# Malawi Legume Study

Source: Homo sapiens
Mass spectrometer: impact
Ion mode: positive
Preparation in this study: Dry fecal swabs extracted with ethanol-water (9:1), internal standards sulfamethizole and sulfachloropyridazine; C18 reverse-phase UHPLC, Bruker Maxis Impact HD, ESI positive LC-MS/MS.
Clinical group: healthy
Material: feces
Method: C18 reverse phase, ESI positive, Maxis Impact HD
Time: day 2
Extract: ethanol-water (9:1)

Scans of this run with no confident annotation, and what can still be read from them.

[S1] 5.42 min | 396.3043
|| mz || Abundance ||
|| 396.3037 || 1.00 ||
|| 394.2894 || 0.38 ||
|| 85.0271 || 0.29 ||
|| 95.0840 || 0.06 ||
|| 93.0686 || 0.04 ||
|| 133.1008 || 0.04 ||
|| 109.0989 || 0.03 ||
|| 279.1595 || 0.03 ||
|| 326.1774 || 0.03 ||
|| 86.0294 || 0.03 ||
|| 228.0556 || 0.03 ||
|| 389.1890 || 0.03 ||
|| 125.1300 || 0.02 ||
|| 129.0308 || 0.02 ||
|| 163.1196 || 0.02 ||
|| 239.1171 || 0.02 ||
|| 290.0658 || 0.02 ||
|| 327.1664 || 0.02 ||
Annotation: Small ions: 133.1008 C10H13+.

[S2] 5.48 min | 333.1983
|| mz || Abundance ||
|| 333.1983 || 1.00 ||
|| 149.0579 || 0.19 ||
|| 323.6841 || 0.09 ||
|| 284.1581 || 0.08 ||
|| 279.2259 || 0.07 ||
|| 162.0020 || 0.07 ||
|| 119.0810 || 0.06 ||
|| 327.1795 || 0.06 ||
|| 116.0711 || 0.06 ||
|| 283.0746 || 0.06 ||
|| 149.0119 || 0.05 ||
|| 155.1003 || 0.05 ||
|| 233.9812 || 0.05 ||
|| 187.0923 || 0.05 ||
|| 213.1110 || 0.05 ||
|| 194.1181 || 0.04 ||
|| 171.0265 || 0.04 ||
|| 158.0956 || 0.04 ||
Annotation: Small ions: 158.0956 C11H12N+, 119.0810 C4H11N2O2+, 116.0711 C5H10NO2+.

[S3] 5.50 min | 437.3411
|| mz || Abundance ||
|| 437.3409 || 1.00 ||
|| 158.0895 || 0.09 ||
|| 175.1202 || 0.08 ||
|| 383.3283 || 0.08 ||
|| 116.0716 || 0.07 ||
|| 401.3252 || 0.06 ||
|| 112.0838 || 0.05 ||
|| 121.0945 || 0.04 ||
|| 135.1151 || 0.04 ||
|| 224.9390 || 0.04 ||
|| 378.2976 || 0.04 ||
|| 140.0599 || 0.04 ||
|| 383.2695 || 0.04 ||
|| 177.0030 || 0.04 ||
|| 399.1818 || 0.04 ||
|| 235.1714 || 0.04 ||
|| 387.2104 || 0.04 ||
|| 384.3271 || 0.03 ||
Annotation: Ion formula probably C30H45O2+.

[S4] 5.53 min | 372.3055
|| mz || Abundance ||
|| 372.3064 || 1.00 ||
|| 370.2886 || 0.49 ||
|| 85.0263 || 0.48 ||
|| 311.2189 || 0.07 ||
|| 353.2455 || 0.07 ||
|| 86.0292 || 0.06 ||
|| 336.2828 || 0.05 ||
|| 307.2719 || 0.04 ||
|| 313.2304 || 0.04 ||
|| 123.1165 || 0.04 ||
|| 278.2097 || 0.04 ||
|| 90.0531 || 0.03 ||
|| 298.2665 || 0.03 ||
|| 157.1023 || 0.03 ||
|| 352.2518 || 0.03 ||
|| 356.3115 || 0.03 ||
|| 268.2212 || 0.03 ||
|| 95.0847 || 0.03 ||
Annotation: Losses from the precursor: 2 H2O to 336.2828. Small ions: 123.1165 C9H15+, 95.0847 C7H11+.

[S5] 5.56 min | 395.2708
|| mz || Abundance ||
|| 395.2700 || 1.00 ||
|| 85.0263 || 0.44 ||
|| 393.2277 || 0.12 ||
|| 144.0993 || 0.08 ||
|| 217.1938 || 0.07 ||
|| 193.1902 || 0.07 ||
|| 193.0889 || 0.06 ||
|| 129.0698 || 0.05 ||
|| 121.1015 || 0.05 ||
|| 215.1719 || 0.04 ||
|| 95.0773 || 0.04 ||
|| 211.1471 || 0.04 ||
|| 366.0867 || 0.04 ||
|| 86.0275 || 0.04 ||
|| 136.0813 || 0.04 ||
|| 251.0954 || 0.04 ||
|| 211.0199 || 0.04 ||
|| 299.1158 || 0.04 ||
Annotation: Small ions: 129.0698 C10H9+, 121.1015 C9H13+.

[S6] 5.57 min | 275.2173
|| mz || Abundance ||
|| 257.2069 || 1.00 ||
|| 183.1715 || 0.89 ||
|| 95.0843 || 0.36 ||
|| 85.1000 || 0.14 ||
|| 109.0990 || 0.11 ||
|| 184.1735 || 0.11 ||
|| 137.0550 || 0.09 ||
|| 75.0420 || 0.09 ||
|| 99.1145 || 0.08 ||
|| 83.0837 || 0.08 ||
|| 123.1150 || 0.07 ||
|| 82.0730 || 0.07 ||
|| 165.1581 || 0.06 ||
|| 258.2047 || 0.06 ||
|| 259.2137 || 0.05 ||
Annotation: Losses from the precursor: H2O to 257.2069.

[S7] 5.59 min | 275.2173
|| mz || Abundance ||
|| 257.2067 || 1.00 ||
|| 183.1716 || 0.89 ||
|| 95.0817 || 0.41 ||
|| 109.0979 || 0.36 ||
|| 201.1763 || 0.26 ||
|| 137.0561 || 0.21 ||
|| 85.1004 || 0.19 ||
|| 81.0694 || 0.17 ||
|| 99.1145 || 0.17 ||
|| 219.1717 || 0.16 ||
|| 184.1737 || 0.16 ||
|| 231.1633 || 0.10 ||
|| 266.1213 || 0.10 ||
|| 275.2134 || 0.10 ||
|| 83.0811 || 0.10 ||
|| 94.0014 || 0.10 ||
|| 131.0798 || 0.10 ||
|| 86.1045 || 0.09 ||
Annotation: Losses from the precursor: H2O to 257.2067.

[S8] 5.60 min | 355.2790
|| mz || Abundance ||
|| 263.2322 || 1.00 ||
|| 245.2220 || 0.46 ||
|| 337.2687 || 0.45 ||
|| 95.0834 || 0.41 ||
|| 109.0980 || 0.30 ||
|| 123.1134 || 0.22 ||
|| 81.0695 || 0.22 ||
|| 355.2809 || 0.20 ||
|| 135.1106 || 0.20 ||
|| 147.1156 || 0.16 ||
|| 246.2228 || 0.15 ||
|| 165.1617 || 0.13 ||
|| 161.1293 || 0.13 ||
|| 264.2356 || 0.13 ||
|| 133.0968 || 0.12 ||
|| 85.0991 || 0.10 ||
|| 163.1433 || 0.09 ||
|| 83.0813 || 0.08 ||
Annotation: Losses from the precursor: H2O to 337.2687. Small ions: 163.1433 C7H19N2O2+, 147.1156 C11H15+, 81.0695 C6H9+.

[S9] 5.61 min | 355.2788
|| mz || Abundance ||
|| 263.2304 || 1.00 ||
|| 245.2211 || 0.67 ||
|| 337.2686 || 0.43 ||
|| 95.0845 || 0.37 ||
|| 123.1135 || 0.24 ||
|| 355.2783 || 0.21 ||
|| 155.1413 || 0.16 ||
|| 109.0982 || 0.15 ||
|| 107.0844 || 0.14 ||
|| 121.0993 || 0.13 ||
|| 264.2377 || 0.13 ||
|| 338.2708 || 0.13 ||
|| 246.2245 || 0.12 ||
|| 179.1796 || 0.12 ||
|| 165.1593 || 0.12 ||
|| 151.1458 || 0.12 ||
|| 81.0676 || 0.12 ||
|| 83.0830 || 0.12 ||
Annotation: Losses from the precursor: H2O to 337.2686. Small ions: 107.0844 C8H11+, 95.0845 C7H11+.

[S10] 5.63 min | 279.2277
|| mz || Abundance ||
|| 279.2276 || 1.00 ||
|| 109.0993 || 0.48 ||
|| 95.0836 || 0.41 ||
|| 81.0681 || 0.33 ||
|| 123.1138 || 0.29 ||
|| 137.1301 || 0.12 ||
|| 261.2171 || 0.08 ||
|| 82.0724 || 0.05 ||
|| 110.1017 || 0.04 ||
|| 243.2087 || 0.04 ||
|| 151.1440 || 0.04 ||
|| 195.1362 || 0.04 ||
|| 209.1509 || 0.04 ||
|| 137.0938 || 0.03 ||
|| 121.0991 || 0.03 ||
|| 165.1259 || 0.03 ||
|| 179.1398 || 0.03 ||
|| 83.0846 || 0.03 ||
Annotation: Losses from the precursor: H2O to 261.2171. Ion formula probably C16H32NaO2+. A better scan would help confirm this.
Candidates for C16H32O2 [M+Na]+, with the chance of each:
- Palmitic acid, CCCCCCCCCCCCCCCC(=O)O: 0.28
- not listed: 0.72

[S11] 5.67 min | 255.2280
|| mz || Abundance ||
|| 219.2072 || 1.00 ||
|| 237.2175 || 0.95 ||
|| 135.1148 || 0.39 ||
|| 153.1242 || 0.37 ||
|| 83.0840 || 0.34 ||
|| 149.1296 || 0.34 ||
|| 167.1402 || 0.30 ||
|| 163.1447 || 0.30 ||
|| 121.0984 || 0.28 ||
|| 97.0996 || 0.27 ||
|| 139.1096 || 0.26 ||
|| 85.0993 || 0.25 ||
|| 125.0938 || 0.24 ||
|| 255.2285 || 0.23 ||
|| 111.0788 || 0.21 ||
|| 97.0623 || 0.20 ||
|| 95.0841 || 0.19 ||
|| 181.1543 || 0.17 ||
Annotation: Losses from the precursor: H2O to 237.2175, 2 H2O to 219.2072.

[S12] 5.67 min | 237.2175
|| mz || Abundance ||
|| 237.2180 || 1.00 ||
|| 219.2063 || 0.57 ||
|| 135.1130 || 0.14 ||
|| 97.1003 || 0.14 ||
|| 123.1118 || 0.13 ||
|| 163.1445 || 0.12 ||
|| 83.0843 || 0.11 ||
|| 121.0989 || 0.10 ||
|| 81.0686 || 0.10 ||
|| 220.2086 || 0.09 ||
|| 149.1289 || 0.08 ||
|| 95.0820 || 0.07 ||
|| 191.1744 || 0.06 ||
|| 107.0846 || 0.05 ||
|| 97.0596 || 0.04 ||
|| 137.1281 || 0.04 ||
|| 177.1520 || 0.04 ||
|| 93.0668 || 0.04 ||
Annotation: Losses from the precursor: H2O to 219.2063, C2H6O to 191.1744. Fragments: 97.1003 C7H13+, 83.0843 C6H11+. Ion formula probably C14H30NaO+.

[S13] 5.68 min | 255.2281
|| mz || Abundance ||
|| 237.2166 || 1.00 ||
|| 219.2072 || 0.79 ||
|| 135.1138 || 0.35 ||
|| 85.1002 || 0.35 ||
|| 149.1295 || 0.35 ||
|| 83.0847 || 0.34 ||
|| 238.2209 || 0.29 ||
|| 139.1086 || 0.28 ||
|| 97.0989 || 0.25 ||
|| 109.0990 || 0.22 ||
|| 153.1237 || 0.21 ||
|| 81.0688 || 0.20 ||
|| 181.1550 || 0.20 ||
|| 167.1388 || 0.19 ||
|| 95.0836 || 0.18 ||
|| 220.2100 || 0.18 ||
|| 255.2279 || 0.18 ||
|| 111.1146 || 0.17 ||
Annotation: Losses from the precursor: H2O to 237.2166, 2 H2O to 219.2072.

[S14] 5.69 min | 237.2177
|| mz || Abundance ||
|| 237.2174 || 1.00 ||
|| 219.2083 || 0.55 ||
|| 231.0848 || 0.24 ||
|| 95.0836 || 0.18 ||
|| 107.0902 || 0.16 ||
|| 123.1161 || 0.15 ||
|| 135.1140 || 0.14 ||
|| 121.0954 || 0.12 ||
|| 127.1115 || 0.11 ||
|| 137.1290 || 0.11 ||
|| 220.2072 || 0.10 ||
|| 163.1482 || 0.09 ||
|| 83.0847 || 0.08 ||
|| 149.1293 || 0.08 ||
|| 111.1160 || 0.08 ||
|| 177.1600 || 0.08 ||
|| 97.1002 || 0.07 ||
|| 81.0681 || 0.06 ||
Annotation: Not annotated.

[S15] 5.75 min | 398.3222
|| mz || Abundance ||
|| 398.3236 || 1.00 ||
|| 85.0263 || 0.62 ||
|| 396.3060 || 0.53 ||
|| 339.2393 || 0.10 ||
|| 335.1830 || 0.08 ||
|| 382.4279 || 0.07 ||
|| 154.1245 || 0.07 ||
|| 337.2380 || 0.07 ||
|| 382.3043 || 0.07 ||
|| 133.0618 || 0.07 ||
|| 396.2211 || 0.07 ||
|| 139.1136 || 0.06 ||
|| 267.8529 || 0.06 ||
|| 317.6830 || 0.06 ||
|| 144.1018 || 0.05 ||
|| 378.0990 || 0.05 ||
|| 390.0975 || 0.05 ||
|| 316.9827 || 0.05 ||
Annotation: Small ions: 144.1018 C7H14NO2+.

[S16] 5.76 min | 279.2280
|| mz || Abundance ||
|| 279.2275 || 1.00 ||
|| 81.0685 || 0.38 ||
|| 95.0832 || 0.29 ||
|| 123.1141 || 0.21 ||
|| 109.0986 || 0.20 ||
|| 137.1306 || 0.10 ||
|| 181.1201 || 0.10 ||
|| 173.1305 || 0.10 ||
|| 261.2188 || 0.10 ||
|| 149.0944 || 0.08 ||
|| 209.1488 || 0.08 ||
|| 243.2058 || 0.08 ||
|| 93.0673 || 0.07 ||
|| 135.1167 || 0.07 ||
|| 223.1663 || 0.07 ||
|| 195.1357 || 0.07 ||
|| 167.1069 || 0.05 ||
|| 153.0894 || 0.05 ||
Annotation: Losses from the precursor: 2 H2O to 243.2058, C4H8 to 223.1663. Ion formula probably C16H32NaO2+. A better scan would help confirm this.
Candidates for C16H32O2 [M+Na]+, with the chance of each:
- Octyl octanoate, CCCCCCCCOC(=O)CCCCCCC: 0.17
- Hexyl decanoate, CCCCCCCCCC(=O)OCCCCCC: 0.07
- Butyl laurate, CCCCCCCCCCCC(=O)OCCCC: 0.07
- not listed: 0.69

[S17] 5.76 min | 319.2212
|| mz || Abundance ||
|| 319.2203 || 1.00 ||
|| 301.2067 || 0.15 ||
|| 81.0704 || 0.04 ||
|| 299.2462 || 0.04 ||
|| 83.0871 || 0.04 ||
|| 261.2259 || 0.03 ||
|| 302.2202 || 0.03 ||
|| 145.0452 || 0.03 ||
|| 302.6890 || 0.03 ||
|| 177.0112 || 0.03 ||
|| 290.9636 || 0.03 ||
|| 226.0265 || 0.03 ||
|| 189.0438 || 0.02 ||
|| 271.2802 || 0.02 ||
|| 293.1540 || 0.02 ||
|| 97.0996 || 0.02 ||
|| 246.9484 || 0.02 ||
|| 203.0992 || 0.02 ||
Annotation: Small ions: 81.0704 C6H9+.

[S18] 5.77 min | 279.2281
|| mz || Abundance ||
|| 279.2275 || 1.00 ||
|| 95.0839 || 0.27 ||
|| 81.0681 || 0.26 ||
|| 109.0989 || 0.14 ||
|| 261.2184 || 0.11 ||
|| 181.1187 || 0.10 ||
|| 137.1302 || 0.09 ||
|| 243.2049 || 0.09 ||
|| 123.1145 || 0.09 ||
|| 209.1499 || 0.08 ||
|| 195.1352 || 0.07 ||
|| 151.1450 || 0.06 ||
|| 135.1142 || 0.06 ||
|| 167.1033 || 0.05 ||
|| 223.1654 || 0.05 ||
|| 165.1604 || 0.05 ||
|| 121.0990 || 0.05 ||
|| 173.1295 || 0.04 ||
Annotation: Losses from the precursor: H2O to 261.2184, C4H8 to 223.1654. Ion formula probably C16H32NaO2+. A better scan would help confirm this.
Candidates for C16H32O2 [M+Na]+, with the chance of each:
- Octyl octanoate, CCCCCCCCOC(=O)CCCCCCC: 0.17
- Hexyl decanoate, CCCCCCCCCC(=O)OCCCCCC: 0.07
- Butyl laurate, CCCCCCCCCCCC(=O)OCCCC: 0.07
- not listed: 0.69

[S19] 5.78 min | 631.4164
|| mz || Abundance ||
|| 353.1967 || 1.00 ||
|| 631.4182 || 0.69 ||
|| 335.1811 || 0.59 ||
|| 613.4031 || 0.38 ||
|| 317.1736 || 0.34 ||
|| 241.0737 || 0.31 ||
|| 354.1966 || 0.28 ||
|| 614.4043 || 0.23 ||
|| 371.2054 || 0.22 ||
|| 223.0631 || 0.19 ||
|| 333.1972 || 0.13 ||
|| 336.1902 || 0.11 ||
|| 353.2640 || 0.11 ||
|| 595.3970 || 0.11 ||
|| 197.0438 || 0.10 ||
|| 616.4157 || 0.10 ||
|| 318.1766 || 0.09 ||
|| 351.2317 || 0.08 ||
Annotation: Losses from the precursor: H2O to 613.4031, 2 H2O to 595.3970. Formula candidates: C32H59N2O10+ 0.34.

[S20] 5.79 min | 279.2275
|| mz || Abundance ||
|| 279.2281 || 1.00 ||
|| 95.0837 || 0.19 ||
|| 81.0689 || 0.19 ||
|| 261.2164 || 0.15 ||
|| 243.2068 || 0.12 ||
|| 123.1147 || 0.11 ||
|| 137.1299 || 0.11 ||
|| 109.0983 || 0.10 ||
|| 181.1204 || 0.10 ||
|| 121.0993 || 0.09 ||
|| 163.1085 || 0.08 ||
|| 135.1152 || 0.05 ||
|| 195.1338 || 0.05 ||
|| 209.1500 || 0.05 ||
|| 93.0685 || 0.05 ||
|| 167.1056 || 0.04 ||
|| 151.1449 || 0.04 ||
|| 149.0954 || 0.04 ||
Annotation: Losses from the precursor: H2O to 261.2164, 2 H2O to 243.2068. Ion formula probably C16H32NaO2+. A better scan would help confirm this.
Candidates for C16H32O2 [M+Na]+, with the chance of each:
- Octyl octanoate, CCCCCCCCOC(=O)CCCCCCC: 0.17
- Hexyl decanoate, CCCCCCCCCC(=O)OCCCCCC: 0.07
- Butyl laurate, CCCCCCCCCCCC(=O)OCCCC: 0.07
- not listed: 0.69

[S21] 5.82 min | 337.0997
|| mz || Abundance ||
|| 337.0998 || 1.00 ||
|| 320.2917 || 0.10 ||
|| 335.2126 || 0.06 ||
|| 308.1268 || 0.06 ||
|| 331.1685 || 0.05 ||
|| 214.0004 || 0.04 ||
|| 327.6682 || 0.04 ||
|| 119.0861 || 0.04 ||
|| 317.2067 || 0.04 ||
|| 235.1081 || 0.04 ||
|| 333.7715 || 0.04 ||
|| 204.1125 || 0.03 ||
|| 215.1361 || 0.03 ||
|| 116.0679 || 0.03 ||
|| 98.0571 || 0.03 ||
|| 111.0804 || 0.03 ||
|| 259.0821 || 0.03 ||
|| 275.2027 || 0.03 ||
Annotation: Small ions: 119.0861 C9H11+, 111.0804 C7H11O+.

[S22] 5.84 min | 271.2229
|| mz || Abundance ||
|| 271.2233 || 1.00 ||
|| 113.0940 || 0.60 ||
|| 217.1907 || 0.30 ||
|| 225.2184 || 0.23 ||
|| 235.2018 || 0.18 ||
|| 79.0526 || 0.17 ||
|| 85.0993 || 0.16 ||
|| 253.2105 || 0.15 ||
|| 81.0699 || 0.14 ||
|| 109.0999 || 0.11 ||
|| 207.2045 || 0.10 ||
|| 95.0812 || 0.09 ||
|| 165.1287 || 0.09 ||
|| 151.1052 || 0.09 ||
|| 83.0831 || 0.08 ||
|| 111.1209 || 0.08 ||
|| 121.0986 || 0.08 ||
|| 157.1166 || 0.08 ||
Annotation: Losses from the precursor: 2 H2O to 235.2018, 3 H2O to 217.1907.

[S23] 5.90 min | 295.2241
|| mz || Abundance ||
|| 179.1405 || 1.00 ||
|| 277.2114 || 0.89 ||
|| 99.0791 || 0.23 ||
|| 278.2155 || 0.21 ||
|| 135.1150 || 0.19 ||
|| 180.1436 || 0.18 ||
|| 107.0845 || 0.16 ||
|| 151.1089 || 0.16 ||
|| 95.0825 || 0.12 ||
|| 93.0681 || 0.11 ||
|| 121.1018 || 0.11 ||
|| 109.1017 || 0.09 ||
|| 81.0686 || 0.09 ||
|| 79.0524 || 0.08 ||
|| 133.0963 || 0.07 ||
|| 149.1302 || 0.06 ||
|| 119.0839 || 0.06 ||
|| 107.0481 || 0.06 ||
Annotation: Small ions: 107.0845 C8H11+. Formula candidates: C16H32NaO3+ 0.30.

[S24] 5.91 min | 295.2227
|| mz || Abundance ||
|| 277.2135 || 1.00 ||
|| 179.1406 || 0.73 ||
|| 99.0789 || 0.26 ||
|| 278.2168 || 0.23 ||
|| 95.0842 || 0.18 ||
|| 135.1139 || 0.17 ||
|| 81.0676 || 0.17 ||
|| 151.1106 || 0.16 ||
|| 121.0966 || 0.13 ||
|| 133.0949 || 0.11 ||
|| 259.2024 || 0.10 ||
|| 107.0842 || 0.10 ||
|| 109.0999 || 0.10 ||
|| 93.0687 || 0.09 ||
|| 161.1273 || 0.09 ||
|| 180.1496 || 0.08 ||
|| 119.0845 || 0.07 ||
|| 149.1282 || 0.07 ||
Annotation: Losses from the precursor: 2 H2O to 259.2024. Small ions: 121.0966 C4H13N2O2+. Formula candidates: C14H27N6O+ 0.48.

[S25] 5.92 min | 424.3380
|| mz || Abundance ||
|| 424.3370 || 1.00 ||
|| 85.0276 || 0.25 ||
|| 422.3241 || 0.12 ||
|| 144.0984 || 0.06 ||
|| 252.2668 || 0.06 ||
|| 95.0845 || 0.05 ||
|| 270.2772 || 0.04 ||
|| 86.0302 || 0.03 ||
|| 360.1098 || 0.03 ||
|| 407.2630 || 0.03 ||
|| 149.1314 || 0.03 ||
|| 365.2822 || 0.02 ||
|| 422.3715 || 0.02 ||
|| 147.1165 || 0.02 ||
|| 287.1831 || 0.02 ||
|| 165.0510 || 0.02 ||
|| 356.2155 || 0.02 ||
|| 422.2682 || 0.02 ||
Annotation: Small ions: 149.1314 C11H17+, 147.1165 C11H15+, 95.0845 C7H11+, 85.0276 C4H5O2+.
